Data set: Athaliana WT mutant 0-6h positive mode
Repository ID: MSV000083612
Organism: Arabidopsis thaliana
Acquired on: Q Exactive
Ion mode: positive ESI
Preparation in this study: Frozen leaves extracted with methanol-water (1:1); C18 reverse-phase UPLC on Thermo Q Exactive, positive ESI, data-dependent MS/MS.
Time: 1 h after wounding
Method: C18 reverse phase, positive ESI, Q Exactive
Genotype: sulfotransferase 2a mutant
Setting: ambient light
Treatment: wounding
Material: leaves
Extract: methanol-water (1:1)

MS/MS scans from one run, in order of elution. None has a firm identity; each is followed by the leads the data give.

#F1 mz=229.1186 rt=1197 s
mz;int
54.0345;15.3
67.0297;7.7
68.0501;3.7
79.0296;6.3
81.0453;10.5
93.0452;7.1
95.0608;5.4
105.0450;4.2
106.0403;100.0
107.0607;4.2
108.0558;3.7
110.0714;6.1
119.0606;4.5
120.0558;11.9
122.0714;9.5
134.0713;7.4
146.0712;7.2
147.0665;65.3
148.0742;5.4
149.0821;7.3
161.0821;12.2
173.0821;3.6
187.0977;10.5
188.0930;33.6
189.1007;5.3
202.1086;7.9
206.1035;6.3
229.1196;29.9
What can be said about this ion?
Ion formula probably C11H13N6+. This ion alone may not settle the call. Confidence 0.86.
Annotated peaks: 54.0345 = C3H4N+; 67.0297 = C3H3N2+; 79.0296 = C4H3N2+; 81.0453 = C4H5N2+; 93.0452 = C5H5N2+; 95.0608 = C5H7N2+; 105.0450 = C6H5N2+; 106.0403 = C5H4N3+; 107.0607 = C6H7N2+; 110.0714 = C5H8N3+; 119.0606 = C7H7N2+; 120.0558 = C6H6N3+; 122.0714 = C6H8N3+; 134.0713 = C7H8N3+ (C4H5N3 lost); 146.0712 = C8H8N3+ (C3H5N3 lost); 147.0665 = C7H7N4+ (C4H6N2 lost); 149.0821 = C7H9N4+ (C4H4N2 lost); 161.0821 = C8H9N4+ (C3H4N2 lost); 187.0977 = C10H11N4+ (CH2N2 lost); 188.0930 = C9H10N5+ (C2H3N lost); 202.1086 = C10H12N5+ (HCN lost); 229.1196 = C11H13N6+ precursor

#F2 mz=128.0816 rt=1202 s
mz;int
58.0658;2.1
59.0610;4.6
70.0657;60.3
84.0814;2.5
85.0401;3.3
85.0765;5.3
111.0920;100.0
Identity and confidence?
Ion formula probably C5H10N3O+. Some main peaks are unassigned, so the spectrum may be mixed.

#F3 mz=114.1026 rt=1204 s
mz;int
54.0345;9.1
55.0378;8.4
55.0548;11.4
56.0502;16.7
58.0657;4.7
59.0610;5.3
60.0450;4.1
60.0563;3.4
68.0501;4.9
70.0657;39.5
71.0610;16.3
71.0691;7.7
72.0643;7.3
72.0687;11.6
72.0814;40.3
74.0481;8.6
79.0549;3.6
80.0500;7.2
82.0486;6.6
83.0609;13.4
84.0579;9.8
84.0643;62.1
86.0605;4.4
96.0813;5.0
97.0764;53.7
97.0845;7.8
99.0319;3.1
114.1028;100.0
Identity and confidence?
Composition C5H12N3+; not identified further. Confidence 0.99.
Annotated peaks: 54.0345 = C3H4N+ (C2H8N2 lost); 55.0548 = C4H7+ (CH5N3 lost); 56.0502 = C3H6N+ (C2H6N2 lost); 58.0657 = C3H8N+ (C2H4N2 lost); 59.0610 = C2H7N2+ (C3H5N lost); 68.0501 = C4H6N+ (CH6N2 lost); 70.0657 = C4H8N+ (CH4N2 lost); 71.0610 = C3H7N2+ (C2H5N lost); 72.0814 = C4H10N+ (CH2N2 lost); 83.0609 = C4H7N2+ (CH5N lost); 97.0764 = C5H9N2+ (NH3 lost); 114.1028 = C5H12N3+ precursor

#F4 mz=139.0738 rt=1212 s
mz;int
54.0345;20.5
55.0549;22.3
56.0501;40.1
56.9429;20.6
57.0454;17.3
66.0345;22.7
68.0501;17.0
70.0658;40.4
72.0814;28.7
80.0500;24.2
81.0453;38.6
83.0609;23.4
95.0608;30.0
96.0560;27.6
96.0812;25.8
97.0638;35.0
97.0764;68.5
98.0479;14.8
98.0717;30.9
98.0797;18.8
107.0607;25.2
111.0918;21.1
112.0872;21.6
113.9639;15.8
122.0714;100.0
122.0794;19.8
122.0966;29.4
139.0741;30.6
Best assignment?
Precursor loses C2H2O to 97.0638. Low-mass fragments fit 122.0714 C6H8N3+, 107.0607 C6H7N2+, 98.0717 C4H8N3+, 97.0764 C5H9N2+, 96.0560 C4H6N3+, 95.0608 C5H7N2+, 83.0609 C4H7N2+, 81.0453 C4H5N2+, 80.0500 C5H6N+, 72.0814 C4H10N+, 70.0658 C4H8N+, 68.0501 C4H6N+, 66.0345 C4H4N+, 55.0549 C4H7+. Possible markers: 70.0658 (proline immonium).

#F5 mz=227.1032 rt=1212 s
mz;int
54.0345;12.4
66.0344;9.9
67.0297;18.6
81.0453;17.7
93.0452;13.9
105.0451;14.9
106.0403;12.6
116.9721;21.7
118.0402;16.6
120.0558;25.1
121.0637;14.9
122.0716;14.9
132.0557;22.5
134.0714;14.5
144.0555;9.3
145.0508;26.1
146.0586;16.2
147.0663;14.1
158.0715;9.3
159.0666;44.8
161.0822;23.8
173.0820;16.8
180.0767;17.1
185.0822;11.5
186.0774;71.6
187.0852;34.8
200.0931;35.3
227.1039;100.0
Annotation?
Ion formula probably C11H11N6+. Confidence 0.59.
Annotated peaks: 54.0345 = C3H4N+; 66.0344 = C4H4N+; 67.0297 = C3H3N2+; 81.0453 = C4H5N2+; 93.0452 = C5H5N2+; 105.0451 = C6H5N2+; 106.0403 = C5H4N3+; 118.0402 = C6H4N3+; 120.0558 = C6H6N3+; 121.0637 = C6H7N3+•; 122.0716 = C6H8N3+; 132.0557 = C7H6N3+ (C4H5N3 lost); 134.0714 = C7H8N3+ (C4H3N3 lost); 144.0555 = C8H6N3+ (C3H5N3 lost); 145.0508 = C7H5N4+ (C4H6N2 lost); 146.0586 = C7H6N4+•; 147.0663 = C7H7N4+ (C4H4N2 lost); 158.0715 = C9H8N3+ (C2H3N3 lost); 159.0666 = C8H7N4+ (C3H4N2 lost); 161.0822 = C8H9N4+ (C3H2N2 lost); 173.0820 = C9H9N4+ (C2H2N2 lost); 185.0822 = C10H9N4+ (CH2N2 lost); 186.0774 = C9H8N5+ (C2H3N lost); 187.0852 = C9H9N5+•; 200.0931 = C10H10N5+ (HCN lost); 227.1039 = C11H11N6+ precursor

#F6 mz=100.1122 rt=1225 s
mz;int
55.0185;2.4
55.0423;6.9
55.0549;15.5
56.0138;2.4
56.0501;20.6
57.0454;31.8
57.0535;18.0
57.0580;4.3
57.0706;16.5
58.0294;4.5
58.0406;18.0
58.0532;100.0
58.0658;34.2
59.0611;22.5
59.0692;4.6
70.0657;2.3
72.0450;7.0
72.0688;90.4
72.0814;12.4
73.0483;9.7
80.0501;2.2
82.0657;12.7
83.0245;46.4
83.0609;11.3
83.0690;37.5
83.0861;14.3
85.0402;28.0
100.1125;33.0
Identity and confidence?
Ion formula probably C6H14N+. The call may need more than this one scan. Some main peaks are unassigned, so the spectrum may be mixed.

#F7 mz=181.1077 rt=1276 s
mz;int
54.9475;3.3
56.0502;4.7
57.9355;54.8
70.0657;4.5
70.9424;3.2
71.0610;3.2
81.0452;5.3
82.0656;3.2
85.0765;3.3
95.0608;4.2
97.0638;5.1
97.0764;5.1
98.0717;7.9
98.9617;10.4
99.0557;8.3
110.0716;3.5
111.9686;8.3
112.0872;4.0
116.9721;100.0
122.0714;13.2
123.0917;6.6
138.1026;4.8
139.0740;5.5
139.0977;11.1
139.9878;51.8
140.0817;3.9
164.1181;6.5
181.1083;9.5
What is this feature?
Ion formula probably C8H13N4O+. The call may need more than this one scan. Some main peaks are unassigned, so the spectrum may be mixed.

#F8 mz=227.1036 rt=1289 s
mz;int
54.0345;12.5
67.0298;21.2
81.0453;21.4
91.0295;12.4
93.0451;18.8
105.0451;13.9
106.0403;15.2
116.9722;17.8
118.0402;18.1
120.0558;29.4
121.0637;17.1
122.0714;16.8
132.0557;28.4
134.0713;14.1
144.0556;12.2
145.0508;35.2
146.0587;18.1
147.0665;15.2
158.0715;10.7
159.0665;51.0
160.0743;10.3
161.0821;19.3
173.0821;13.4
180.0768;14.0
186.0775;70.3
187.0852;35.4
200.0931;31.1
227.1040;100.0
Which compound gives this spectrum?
Ion formula probably C11H11N6+. Confidence 0.59.
Annotated peaks: 54.0345 = C3H4N+; 67.0298 = C3H3N2+; 81.0453 = C4H5N2+; 91.0295 = C5H3N2+; 93.0451 = C5H5N2+; 105.0451 = C6H5N2+; 106.0403 = C5H4N3+; 118.0402 = C6H4N3+; 120.0558 = C6H6N3+; 121.0637 = C6H7N3+•; 122.0714 = C6H8N3+; 132.0557 = C7H6N3+ (C4H5N3 lost); 134.0713 = C7H8N3+ (C4H3N3 lost); 144.0556 = C8H6N3+ (C3H5N3 lost); 145.0508 = C7H5N4+ (C4H6N2 lost); 146.0587 = C7H6N4+•; 147.0665 = C7H7N4+ (C4H4N2 lost); 158.0715 = C9H8N3+ (C2H3N3 lost); 159.0665 = C8H7N4+ (C3H4N2 lost); 160.0743 = C8H8N4+•; 161.0821 = C8H9N4+ (C3H2N2 lost); 173.0821 = C9H9N4+ (C2H2N2 lost); 186.0775 = C9H8N5+ (C2H3N lost); 187.0852 = C9H9N5+•; 200.0931 = C10H10N5+ (HCN lost); 227.1040 = C11H11N6+ precursor

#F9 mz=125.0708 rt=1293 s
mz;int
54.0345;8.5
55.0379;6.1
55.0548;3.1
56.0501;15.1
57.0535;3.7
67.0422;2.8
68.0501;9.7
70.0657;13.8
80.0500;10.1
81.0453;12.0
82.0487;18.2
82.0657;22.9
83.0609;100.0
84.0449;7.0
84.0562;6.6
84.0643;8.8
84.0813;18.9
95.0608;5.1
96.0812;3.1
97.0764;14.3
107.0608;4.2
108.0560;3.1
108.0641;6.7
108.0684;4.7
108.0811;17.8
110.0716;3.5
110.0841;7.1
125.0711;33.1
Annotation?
C6H9N2O+; most likely C6H8N2O as [M+H]+. No structure assigned. Confidence 0.85.
Annotated peaks: 54.0345 = C3H4N+ (C3H5NO lost); 56.0501 = C3H6N+ (C3H3NO lost); 68.0501 = C4H6N+ (C2H3NO lost); 70.0657 = C4H8N+ (C2HNO lost); 80.0500 = C5H6N+ (CH3NO lost); 81.0453 = C4H5N2+ (C2H4O lost); 82.0657 = C5H8N+ (HNCO lost); 83.0609 = C4H7N2+ (C2H2O lost); 84.0449 = C4H6NO+ (C2H3N lost); 95.0608 = C5H7N2+ (CH2O lost); 97.0764 = C5H9N2+ (CO lost); 107.0608 = C6H7N2+ (H2O lost); 125.0711 = C6H9N2O+ precursor

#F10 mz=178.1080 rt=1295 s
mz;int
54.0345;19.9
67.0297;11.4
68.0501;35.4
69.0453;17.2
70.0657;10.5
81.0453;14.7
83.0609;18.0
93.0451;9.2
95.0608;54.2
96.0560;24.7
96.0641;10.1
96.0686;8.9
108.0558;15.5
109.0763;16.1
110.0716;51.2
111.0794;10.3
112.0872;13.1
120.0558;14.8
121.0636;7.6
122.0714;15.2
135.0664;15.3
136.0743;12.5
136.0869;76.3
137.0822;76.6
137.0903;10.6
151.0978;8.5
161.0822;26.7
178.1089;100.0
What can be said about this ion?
Precursor loses NH3 to 161.0822, HCN to 151.0978. Ranked ion formulas (unconfirmed): C8H12N5+ (score 0.88, explains 97%). If right, neutral C8H11N5, [M+H]+. Assuming C8H12N5+: peaks explained: 161.0822 C8H9N4+, 151.0978 C7H11N4+, 137.0822 C6H9N4+, 136.0869 C7H10N3+, 135.0664 C6H7N4+, 122.0714 C6H8N3+, 120.0558 C6H6N3+, 112.0872 C5H10N3+, 110.0716 C5H8N3+, 109.0763 C6H9N2+, 108.0558 C5H6N3+, 96.0560 C4H6N3+, 95.0608 C5H7N2+, 93.0451 C5H5N2+, 83.0609 C4H7N2+, 81.0453 C4H5N2+, 70.0657 C4H8N+, 69.0453 C3H5N2+, 68.0501 C4H6N+, 67.0297 C3H3N2+, 54.0345 C3H4N+. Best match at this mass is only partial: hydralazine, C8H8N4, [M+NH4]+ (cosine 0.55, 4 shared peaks). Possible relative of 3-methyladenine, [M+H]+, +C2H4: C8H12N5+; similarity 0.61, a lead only.

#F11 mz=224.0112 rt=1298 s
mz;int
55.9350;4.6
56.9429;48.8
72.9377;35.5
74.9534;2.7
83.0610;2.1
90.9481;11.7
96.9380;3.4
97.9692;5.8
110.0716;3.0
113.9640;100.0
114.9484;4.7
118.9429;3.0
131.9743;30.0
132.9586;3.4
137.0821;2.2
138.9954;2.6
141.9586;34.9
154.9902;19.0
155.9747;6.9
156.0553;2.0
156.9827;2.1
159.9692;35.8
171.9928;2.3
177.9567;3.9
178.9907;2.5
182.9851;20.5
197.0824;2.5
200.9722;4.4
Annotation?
Reads as inorganic or metal-containing ion. Confidence 0.80.

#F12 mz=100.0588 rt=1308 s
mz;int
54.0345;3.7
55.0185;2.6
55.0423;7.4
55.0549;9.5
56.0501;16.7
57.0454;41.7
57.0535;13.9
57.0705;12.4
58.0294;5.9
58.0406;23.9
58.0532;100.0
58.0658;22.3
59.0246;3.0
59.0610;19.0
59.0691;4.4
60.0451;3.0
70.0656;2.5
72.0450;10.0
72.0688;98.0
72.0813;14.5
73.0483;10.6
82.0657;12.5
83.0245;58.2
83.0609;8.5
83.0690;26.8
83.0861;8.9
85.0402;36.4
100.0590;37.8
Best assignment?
Precursor loses HCN to 73.0483, HNCO to 57.0535.

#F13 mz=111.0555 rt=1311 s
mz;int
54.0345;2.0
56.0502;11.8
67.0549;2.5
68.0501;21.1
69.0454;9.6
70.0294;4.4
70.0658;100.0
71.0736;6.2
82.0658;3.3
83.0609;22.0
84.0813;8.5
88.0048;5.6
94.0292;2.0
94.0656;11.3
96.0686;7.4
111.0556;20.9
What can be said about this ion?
Ion formula probably C5H7N2O+. The call may need more than this one scan.

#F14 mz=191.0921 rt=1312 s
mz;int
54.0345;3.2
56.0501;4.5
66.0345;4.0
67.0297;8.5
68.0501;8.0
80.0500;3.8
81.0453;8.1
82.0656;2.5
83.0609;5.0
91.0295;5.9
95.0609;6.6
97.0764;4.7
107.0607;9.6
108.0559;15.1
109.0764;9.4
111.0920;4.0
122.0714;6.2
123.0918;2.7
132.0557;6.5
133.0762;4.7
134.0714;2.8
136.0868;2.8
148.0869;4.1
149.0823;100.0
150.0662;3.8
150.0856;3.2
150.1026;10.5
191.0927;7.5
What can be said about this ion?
C9H11N4O+; most likely C9H10N4O as [M+H]+. No structure assigned. Confidence 0.79.
Annotated peaks: 56.0501 = C3H6N+; 67.0297 = C3H3N2+; 68.0501 = C4H6N+; 81.0453 = C4H5N2+; 83.0609 = C4H7N2+; 91.0295 = C5H3N2+; 95.0609 = C5H7N2+ (C4H4N2O lost); 97.0764 = C5H9N2+ (C4H2N2O lost); 107.0607 = C6H7N2+ (C3H4N2O lost); 108.0559 = C5H6N3+ (C4H5NO lost); 109.0764 = C6H9N2+ (C3H2N2O lost); 122.0714 = C6H8N3+ (C3H3NO lost); 132.0557 = C7H6N3+ (C2H5NO lost); 133.0762 = C8H9N2+ (CH2N2O lost); 148.0869 = C8H10N3+ (HNCO lost); 149.0823 = C7H9N4+ (C2H2O lost); 191.0927 = C9H11N4O+ precursor

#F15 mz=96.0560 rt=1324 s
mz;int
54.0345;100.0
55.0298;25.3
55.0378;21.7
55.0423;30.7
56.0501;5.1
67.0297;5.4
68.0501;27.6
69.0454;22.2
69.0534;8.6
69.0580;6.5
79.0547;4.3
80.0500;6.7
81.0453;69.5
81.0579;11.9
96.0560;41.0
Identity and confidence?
Ion formula probably C4H6N3+. Confidence 0.70.
Annotated peaks: 54.0345 = C3H4N+ (CH2N2 lost); 55.0298 = C2H3N2+ (C2H3N lost); 56.0501 = C3H6N+ (CN2 lost); 67.0297 = C3H3N2+ (CH3N lost); 69.0454 = C3H5N2+ (HCN lost); 96.0560 = C4H6N3+ precursor
Possible structures for C4H5N3 [M+H]+ (probability): 2-aminopyrimidine, Nc1ncccn1, p=0.14; something else, p=0.86

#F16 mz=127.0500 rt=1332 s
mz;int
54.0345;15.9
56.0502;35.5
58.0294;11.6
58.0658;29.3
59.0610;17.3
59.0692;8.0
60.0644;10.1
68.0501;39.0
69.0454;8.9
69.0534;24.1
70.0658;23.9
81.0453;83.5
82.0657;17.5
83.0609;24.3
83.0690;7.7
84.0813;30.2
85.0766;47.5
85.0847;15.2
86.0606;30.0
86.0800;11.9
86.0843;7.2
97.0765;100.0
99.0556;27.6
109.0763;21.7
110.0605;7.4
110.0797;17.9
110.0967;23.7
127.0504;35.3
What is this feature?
C5H7N2O2+; most likely C5H6N2O2 as [M+H]+. No structure assigned.

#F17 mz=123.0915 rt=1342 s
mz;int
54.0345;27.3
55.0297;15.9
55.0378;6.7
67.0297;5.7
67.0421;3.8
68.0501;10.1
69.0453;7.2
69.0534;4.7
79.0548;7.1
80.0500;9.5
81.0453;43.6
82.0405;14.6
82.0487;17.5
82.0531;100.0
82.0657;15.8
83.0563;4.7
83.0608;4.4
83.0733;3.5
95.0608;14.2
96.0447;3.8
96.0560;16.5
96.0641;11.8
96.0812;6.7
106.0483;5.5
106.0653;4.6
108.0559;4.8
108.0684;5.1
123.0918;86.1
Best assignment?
C7H11N2+; most likely C7H10N2 as [M+H]+. No structure assigned. Confidence 0.80.
Annotated peaks: 54.0345 = C3H4N+ (C4H7N lost); 55.0297 = C2H3N2+ (C5H8 lost); 67.0297 = C3H3N2+ (C4H8 lost); 68.0501 = C4H6N+ (C3H5N lost); 69.0453 = C3H5N2+ (C4H6 lost); 79.0548 = C6H7+ (CH4N2 lost); 80.0500 = C5H6N+ (C2H5N lost); 81.0453 = C4H5N2+ (C3H6 lost); 82.0657 = C5H8N+ (C2H3N lost); 83.0608 = C4H7N2+ (C3H4 lost); 95.0608 = C5H7N2+ (C2H4 lost); 96.0812 = C6H10N+ (HCN lost); 106.0653 = C7H8N+ (NH3 lost); 123.0918 = C7H11N2+ precursor

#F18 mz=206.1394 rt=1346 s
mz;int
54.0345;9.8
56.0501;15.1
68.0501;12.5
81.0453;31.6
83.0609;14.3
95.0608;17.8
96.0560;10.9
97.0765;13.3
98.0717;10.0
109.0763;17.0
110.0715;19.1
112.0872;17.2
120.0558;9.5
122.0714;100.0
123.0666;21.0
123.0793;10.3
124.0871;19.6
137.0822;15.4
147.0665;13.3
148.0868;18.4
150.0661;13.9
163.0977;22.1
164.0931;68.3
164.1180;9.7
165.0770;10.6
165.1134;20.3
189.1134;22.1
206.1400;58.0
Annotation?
Ion formula probably C10H16N5+. Confidence 0.81.
Annotated peaks: 54.0345 = C3H4N+; 56.0501 = C3H6N+; 68.0501 = C4H6N+; 81.0453 = C4H5N2+; 83.0609 = C4H7N2+; 95.0608 = C5H7N2+; 96.0560 = C4H6N3+; 97.0765 = C5H9N2+; 98.0717 = C4H8N3+; 109.0763 = C6H9N2+ (C4H7N3 lost); 110.0715 = C5H8N3+ (C5H8N2 lost); 112.0872 = C5H10N3+ (C5H6N2 lost); 120.0558 = C6H6N3+ (C4H10N2 lost); 122.0714 = C6H8N3+ (C4H8N2 lost); 123.0666 = C5H7N4+ (C5H9N lost); 123.0793 = C6H9N3+•; 124.0871 = C6H10N3+ (C4H6N2 lost); 137.0822 = C6H9N4+ (C4H7N lost); 147.0665 = C7H7N4+ (C3H9N lost); 148.0868 = C8H10N3+ (C2H6N2 lost); 163.0977 = C8H11N4+ (C2H5N lost); 164.0931 = C7H10N5+ (C3H6 lost); 164.1180 = C9H14N3+ (CH2N2 lost); 165.1134 = C8H13N4+ (C2H3N lost); 189.1134 = C10H13N4+ (NH3 lost); 206.1400 = C10H16N5+ precursor

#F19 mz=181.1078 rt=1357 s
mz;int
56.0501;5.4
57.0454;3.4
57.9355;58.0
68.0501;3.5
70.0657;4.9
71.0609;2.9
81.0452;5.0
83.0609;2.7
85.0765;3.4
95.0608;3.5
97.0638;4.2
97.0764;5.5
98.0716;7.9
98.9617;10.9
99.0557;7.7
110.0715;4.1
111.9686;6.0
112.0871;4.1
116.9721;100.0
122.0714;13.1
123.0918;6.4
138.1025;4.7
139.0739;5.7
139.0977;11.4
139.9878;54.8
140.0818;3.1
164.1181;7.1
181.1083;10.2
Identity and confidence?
Ion formula probably C8H13N4O+. This ion alone may not settle the call. Some main peaks are unassigned, so the spectrum may be mixed.
